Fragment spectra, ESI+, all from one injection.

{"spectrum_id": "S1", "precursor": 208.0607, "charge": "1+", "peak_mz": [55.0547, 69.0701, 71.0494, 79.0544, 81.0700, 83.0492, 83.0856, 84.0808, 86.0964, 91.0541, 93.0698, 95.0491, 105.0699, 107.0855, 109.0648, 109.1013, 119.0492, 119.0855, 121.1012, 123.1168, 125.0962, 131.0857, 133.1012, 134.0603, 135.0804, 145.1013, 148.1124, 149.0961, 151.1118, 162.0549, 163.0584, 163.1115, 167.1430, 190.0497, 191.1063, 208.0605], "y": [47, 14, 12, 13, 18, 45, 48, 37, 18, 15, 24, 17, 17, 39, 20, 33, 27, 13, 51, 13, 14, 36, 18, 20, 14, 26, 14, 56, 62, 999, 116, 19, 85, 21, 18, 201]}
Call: Likely formula C10H9NO4 ([M+H]+, ion C10H10NO4+). A better scan would help confirm this. Observed at 1.9 min.
Assigned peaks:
- 208.0605 C10H10NO4+ precursor
- 162.0549 C9H8NO2+ loss of CH2O2
- 83.0492 C5H7O+
- 55.0547 C4H7+

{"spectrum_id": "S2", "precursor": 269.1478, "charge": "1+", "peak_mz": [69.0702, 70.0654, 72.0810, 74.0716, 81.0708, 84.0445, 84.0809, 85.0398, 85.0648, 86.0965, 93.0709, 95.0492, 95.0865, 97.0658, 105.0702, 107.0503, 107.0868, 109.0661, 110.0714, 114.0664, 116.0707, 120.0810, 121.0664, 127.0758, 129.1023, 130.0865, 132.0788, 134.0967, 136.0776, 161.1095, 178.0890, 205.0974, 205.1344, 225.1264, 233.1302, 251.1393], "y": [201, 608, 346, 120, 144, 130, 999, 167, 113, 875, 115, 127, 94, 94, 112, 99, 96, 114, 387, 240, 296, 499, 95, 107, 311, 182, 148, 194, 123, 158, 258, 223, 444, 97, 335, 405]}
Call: Formula candidates: C13H21N2O4+ 0.71. Top candidate: [M+H]+ of C13H20N2O4. Under C13H21N2O4+: assigned ions: 251.1393 C13H19N2O3+, 233.1302 C13H17N2O2+, 205.1344 C12H17N2O+, 205.0974 C11H13N2O2+, 134.0967 C9H12N+, 130.0865 C6H12NO2+, 129.1023 C6H13N2O+, 127.0758 C7H11O2+, 120.0810 C8H10N+, 116.0707 C5H10NO2+, 109.0661 C7H9O+, 107.0868 C8H11+, 107.0503 C7H7O+, 105.0702 C8H9+, 97.0658 C6H9O+, 95.0865 C7H11+, 95.0492 C6H7O+, 93.0709 C7H9+, 86.0965 C5H12N+, 85.0648 C5H9O+, 85.0398 C3H5N2O+, 84.0809 C5H10N+, 84.0445 C4H6NO+, 81.0708 C6H9+, 72.0810 C4H10N+, 70.0654 C4H8N+, 69.0702 C5H9+. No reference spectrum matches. Observed at 1.9 min.

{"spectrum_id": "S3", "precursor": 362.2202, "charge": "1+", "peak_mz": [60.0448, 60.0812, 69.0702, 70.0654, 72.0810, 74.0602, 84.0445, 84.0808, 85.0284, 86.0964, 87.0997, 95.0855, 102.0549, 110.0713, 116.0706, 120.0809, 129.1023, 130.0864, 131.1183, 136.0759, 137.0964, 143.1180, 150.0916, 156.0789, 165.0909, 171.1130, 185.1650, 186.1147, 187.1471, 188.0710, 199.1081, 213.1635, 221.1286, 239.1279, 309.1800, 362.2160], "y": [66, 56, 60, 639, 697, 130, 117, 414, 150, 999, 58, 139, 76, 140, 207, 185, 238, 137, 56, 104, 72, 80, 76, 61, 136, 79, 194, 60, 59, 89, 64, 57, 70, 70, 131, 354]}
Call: Probably CAR 10:1;O3, C17H31NO7, as [M+H]+. A better scan would help confirm this. Observed at 1.9 min.
Assigned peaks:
- 362.2160 C17H32NO7+ precursor
- 213.1635 C16H21+
- 188.0710 C11H10NO2+
- 187.1471 C14H19+
- 165.0909 C10H13O2+
- 150.0916 C9H12NO+
- 137.0964 C9H13O+
- 136.0759 C8H10NO+
- 130.0864 C6H12NO2+
- 120.0809 C8H10N+
- 116.0706 C5H10NO2+
- 102.0549 C4H8NO2+
- 95.0855 C7H11+
- 86.0964 C5H12N+
- 85.0284 C4H5O2+
- 84.0808 C5H10N+
- 84.0445 C4H6NO+
- 74.0602 C3H8NO+
- 72.0810 C4H10N+
- 70.0654 C4H8N+
- 69.0702 C5H9+
- 60.0812 C3H10N+
- 60.0448 C2H6NO+

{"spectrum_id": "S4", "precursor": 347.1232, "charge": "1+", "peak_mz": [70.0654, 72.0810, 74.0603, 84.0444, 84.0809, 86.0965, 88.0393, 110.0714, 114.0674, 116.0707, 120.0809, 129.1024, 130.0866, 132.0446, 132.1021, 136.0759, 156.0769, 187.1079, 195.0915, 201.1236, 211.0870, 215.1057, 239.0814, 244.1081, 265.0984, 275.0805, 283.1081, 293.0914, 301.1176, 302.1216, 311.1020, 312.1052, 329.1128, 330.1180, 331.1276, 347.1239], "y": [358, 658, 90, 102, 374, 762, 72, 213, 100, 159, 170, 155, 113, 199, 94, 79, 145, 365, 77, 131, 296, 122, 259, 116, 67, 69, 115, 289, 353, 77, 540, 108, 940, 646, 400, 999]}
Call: Tentative composition C17H19N2O6+. A better scan would help confirm this. Observed at 1.9 min.
Assigned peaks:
- 347.1239 C17H19N2O6+ precursor
- 329.1128 C17H17N2O5+ loss of H2O
- 311.1020 C17H15N2O4+ loss of 2 H2O
- 301.1176 C16H17N2O4+ loss of CH2O2
- 293.0914 C17H13N2O3+ loss of 3 H2O
- 283.1081 C16H15N2O3+ loss of CH2O2 + H2O
- 275.0805 C17H11N2O2+ loss of H8O4
- 265.0984 C16H13N2O2+ loss of CH6O4
- 239.0814 C14H11N2O2+
- 215.1057 C14H15O2+
- 211.0870 C13H11N2O+
- 195.0915 C13H11N2+
- 136.0759 C8H10NO+
- 132.0446 C8H6NO+
- 130.0866 C6H12NO2+
- 129.1024 C6H13N2O+
- 120.0809 C8H10N+
- 116.0707 C5H10NO2+
- 88.0393 C3H6NO2+
- 86.0965 C5H12N+
- 84.0809 C5H10N+
- 84.0444 C4H6NO+
- 74.0603 C3H8NO+
- 72.0810 C4H10N+
- 70.0654 C4H8N+

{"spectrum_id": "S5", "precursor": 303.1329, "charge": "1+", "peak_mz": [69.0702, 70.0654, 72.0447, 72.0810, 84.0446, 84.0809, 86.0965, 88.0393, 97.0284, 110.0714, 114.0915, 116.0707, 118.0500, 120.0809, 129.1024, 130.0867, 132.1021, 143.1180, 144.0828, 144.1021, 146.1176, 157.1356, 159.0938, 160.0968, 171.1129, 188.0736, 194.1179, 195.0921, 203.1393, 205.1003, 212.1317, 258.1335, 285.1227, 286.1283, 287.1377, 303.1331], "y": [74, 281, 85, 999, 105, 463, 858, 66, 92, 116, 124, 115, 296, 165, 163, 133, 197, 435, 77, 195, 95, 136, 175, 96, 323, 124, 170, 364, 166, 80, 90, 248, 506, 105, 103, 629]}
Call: Likely formula C16H18N2O4 ([M+H]+, ion C16H19N2O4+). A better scan would help confirm this. Observed at 1.9 min.
Assigned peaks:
- 303.1331 C16H19N2O4+ precursor
- 285.1227 C16H17N2O3+ loss of H2O
- 195.0921 C13H11N2+
- 194.1179 C11H16NO2+
- 171.1129 C8H15N2O2+
- 160.0968 C7H14NO3+
- 144.1021 C7H14NO2+
- 132.1021 C6H14NO2+
- 130.0867 C6H12NO2+
- 129.1024 C6H13N2O+
- 120.0809 C8H10N+
- 118.0500 C4H8NO3+
- 116.0707 C5H10NO2+
- 114.0915 C6H12NO+
- 97.0284 C5H5O2+
- 88.0393 C3H6NO2+
- 86.0965 C5H12N+
- 84.0809 C5H10N+
- 84.0446 C4H6NO+
- 72.0810 C4H10N+
- 72.0447 C3H6NO+
- 70.0654 C4H8N+
- 69.0702 C5H9+
Ranked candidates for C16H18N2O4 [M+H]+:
- 0.42 Aspergillspin B, OCC(O)C(O)CC(O)c1nccc2c1[nH]c1ccccc12
- 0.58 other

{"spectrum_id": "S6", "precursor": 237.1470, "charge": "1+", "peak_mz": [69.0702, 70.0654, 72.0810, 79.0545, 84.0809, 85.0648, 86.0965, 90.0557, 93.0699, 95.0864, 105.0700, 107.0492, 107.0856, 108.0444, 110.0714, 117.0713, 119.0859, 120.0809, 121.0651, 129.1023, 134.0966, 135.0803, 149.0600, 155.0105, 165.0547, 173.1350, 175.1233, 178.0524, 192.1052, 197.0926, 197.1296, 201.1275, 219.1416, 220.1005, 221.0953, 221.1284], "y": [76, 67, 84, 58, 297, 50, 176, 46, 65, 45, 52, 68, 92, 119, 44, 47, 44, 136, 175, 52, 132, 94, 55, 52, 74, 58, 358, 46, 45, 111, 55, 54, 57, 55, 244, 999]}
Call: Small ions: 107.0856 C8H11+, 105.0700 C8H9+, 93.0699 C7H9+, 86.0965 C5H12N+, 84.0809 C5H10N+, 79.0545 C6H7+, 72.0810 C4H10N+, 70.0654 C4H8N+, 69.0702 C5H9+. Commonly read as 86.0965 (leucine or isoleucine immonium), 84.0809 (lysine or pipecolate immonium), though other structures fit. No confident formula. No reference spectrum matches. Observed at 1.9 min.

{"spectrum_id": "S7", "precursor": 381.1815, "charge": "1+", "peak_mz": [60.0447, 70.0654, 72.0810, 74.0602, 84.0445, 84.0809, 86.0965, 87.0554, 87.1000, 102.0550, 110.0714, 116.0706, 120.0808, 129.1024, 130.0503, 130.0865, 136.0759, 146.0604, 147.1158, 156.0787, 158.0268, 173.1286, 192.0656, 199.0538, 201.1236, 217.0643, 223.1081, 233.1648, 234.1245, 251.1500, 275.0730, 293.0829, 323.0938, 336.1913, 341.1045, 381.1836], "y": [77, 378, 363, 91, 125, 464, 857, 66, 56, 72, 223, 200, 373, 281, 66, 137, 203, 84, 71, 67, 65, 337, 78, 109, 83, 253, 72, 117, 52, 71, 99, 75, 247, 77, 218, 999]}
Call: Small ions: 130.0503 C5H8NO3+, 120.0808 C8H10N+, 116.0706 C5H10NO2+, 102.0550 C4H8NO2+, 87.0554 C3H7N2O+, 86.0965 C5H12N+, 84.0809 C5H10N+, 84.0445 C4H6NO+, 74.0602 C3H8NO+, 72.0810 C4H10N+, 70.0654 C4H8N+, 60.0447 C2H6NO+. Commonly read as 120.0808 (phenylalanine immonium), 86.0965 (leucine or isoleucine immonium), 84.0809 (lysine or pipecolate immonium), though other structures fit. Formula candidates: C22H25N2O4+ 0.17. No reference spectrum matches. Observed at 2.0 min.

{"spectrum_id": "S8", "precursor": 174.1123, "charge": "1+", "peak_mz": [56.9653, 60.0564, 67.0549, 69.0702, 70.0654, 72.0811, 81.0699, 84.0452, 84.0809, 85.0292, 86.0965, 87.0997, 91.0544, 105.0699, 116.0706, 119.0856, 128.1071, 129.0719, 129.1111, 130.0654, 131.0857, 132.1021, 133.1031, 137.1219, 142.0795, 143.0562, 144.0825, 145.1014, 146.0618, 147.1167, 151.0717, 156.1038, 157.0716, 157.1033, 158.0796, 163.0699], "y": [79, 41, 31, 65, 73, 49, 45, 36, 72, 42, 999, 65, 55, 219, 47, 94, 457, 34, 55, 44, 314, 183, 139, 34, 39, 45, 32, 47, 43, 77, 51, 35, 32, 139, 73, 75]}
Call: Likely formula C8H15NO3 ([M+H]+, ion C8H16NO3+). Observed at 2.0 min.
Assigned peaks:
- 132.1021 C6H14NO2+ loss of C2H2O
- 128.1071 C7H14NO+ loss of CH2O2
- 116.0706 C5H10NO2+ loss of C3H6O
- 91.0544 C7H7+ loss of CH9NO3
- 86.0965 C5H12N+ loss of C3H4O3
- 85.0292 C4H5O2+ loss of C4H11NO
- 84.0809 C5H10N+ loss of C3H6O3
- 81.0699 C6H9+ loss of C2H7NO3
- 72.0811 C4H10N+
- 70.0654 C4H8N+
- 69.0702 C5H9+
Ranked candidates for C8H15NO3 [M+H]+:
- 0.26 N-Acetyl-allo-isoleucine, CCC(C)C(NC(C)=O)C(=O)O
- 0.09 N-acetyl-l-leucine, CC(=O)NC(CC(C)C)C(=O)O
- 0.07 N-acetyl-d-norleucine, CCCCC(NC(C)=O)C(=O)O
- 0.58 other

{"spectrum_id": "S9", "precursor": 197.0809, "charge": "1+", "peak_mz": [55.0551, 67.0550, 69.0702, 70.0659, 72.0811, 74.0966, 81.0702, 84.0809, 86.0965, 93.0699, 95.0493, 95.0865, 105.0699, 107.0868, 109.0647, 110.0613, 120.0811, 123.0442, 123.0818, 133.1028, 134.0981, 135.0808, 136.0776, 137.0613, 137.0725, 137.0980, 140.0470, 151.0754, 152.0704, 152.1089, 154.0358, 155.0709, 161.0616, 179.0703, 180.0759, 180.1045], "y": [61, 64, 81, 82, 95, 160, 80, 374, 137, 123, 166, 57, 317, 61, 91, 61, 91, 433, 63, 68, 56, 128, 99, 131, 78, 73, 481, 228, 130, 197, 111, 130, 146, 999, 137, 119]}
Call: Precursor loses H2O to 179.0703, C2H2O to 155.0709, CH2O2 to 151.0754. Small ions: 123.0818 C8H11O+, 120.0811 C8H10N+, 107.0868 C8H11+, 105.0699 C8H9+, 95.0865 C7H11+, 93.0699 C7H9+, 81.0702 C6H9+, 69.0702 C5H9+, 67.0550 C5H7+, 55.0551 C4H7+. No confident formula. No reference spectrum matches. Observed at 2.0 min.

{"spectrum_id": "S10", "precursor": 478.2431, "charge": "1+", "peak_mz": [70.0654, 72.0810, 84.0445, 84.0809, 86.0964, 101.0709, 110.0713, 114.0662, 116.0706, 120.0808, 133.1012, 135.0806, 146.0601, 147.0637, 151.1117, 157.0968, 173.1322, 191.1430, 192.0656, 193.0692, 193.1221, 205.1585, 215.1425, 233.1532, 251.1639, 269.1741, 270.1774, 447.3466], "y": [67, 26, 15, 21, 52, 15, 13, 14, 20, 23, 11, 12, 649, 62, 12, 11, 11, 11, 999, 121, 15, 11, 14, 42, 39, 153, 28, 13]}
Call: Tentative composition C25H36NO8+. Observed at 2.0 min.
Assigned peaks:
- 269.1741 C15H25O4+
- 233.1532 C15H21O2+
- 192.0656 C10H10NO3+
- 146.0601 C9H8NO+
- 86.0964 C5H12N+
- 70.0654 C4H8N+

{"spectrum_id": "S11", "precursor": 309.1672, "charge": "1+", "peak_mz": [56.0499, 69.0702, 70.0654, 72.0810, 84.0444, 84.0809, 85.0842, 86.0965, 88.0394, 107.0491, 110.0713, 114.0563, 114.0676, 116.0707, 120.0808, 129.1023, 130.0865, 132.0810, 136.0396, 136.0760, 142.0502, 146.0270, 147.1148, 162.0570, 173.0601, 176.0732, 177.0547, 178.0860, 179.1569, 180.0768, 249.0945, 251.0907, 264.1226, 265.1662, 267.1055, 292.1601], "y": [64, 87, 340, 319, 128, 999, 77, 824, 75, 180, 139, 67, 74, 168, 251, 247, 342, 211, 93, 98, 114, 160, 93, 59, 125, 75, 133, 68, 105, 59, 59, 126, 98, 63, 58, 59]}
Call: Precursor loses C6H12O6 to 129.1023. Small ions: 132.0810 C9H10N+, 120.0808 C8H10N+, 116.0707 C5H10NO2+, 114.0563 C5H8NO2+, 88.0394 C3H6NO2+, 86.0965 C5H12N+, 84.0809 C5H10N+, 84.0444 C4H6NO+, 72.0810 C4H10N+, 70.0654 C4H8N+, 69.0702 C5H9+, 56.0499 C3H6N+. Commonly read as 120.0808 (phenylalanine immonium), 86.0965 (leucine or isoleucine immonium), 84.0809 (lysine or pipecolate immonium), though other structures fit. No confident formula. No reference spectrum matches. Observed at 2.0 min.

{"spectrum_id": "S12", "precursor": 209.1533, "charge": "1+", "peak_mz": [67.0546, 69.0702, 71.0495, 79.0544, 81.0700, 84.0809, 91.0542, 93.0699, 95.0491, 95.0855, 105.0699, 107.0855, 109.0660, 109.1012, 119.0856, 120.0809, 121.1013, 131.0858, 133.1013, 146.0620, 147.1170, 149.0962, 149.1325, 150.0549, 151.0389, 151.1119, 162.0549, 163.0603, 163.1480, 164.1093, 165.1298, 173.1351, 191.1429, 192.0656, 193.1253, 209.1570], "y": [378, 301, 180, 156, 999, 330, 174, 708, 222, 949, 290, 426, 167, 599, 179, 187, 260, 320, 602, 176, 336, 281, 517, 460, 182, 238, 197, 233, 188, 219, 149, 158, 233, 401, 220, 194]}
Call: Precursor loses H2O to 191.1429, CH2O2 to 163.1480, C2H4O2 to 149.1325. Small ions: 163.1480 C12H19+, 149.1325 C11H17+, 147.1170 C11H15+, 133.1013 C10H13+, 119.0856 C9H11+, 109.1012 C8H13+, 109.0660 C7H9O+, 107.0855 C8H11+, 105.0699 C8H9+, 95.0855 C7H11+, 93.0699 C7H9+, 91.0542 C7H7+, 81.0700 C6H9+, 79.0544 C6H7+, 69.0702 C5H9+, 67.0546 C5H7+. Commonly read as 91.0542 (benzyl or tropylium), though other structures fit. No confident formula. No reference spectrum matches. Observed at 2.0 min.

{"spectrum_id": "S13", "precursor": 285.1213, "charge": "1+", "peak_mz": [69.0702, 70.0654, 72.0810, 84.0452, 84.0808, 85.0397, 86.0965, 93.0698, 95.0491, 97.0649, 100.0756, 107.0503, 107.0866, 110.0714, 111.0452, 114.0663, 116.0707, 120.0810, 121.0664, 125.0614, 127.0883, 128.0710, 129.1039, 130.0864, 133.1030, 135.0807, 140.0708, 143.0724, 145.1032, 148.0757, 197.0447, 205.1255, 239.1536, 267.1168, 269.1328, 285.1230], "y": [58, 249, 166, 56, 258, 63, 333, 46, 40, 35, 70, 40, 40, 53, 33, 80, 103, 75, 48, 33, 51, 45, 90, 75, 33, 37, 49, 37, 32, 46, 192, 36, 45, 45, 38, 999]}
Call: Tentative composition C14H18N2NaO3+. A better scan would help confirm this. Observed at 2.1 min.
Assigned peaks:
- 285.1230 C14H18N2NaO3+ precursor
- 148.0757 C9H10NO+
- 140.0708 C7H10NO2+
- 135.0807 C9H11O+
- 130.0864 C6H12NO2+
- 128.0710 C6H10NO2+
- 120.0810 C8H10N+
- 116.0707 C5H10NO2+
- 111.0452 C6H7O2+
- 107.0866 C8H11+
- 107.0503 C7H7O+
- 100.0756 C5H10NO+
- 97.0649 C6H9O+
- 95.0491 C6H7O+
- 93.0698 C7H9+
- 86.0965 C5H12N+
- 85.0397 C3H5N2O+
- 84.0808 C5H10N+
- 84.0452 C4H6NO+
- 72.0810 C4H10N+
- 70.0654 C4H8N+
- 69.0702 C5H9+
Ranked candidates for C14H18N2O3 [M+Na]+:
- 0.15 Prolylyphenylalanine, O=C(O)C(Cc1ccccc1)NC(=O)C1CCCN1
- 0.85 other

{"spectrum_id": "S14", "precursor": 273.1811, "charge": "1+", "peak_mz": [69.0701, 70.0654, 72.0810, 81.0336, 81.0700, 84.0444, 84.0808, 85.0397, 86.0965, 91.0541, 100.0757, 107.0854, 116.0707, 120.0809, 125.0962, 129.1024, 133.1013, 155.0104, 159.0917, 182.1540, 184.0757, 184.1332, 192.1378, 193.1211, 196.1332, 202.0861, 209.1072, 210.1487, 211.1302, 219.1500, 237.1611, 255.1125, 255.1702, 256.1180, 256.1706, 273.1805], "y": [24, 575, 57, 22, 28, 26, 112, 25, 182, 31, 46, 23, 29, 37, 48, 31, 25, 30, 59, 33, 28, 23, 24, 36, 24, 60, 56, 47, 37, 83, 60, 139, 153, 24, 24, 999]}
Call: Tentative composition C13H25N2O4+. Observed at 2.1 min.
Assigned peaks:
- 273.1805 C13H25N2O4+ precursor
- 255.1702 C13H23N2O3+ loss of H2O
- 237.1611 C13H21N2O2+ loss of 2 H2O
- 219.1500 C13H19N2O+ loss of 3 H2O
- 210.1487 C12H20NO2+ loss of CH5NO2
- 196.1332 C11H18NO2+ loss of C2H7NO2
- 193.1211 C12H17O2+ loss of CH8N2O2
- 192.1378 C12H18NO+ loss of CH7NO3
- 182.1540 C11H20NO+ loss of C2H5NO3
- 159.0917 C10H11N2+
- 133.1013 C10H13+
- 129.1024 C6H13N2O+
- 125.0962 C8H13O+
- 120.0809 C8H10N+
- 116.0707 C5H10NO2+
- 107.0854 C8H11+
- 100.0757 C5H10NO+
- 91.0541 C7H7+
- 86.0965 C5H12N+
- 85.0397 C3H5N2O+
- 84.0808 C5H10N+
- 84.0444 C4H6NO+
- 81.0700 C6H9+
- 72.0810 C4H10N+
- 70.0654 C4H8N+
- 69.0701 C5H9+

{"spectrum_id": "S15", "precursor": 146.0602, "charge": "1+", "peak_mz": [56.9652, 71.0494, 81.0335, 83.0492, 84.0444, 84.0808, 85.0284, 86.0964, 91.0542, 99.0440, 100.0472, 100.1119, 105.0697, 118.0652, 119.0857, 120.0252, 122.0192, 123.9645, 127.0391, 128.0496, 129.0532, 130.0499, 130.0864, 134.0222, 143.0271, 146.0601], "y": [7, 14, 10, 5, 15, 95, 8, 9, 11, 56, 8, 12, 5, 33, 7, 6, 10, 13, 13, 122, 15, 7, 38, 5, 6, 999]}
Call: Tentative composition C9H8NO+. Observed at 2.1 min.

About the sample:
Organism or sample type: Mus musculus
Instrument: Q-Exactive
Preparation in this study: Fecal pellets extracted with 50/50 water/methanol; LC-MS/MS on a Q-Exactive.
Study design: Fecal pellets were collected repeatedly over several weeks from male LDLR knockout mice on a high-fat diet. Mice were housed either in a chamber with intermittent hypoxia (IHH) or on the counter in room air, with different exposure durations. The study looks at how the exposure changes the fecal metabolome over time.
Setting: In chamber
Medium: high-fat diet
Treatment: intermittent hypoxia (IHH)
Time: collection 1
Latitude and longitude as deposited: 32.84 N, 117.26 W
Genotype: LDLR knockout
Material: feces
Cage: 10
Dose: 4 weeks
Extract: 50/50 water/methanol
Study: Mouse Fecal Metabolites
Repository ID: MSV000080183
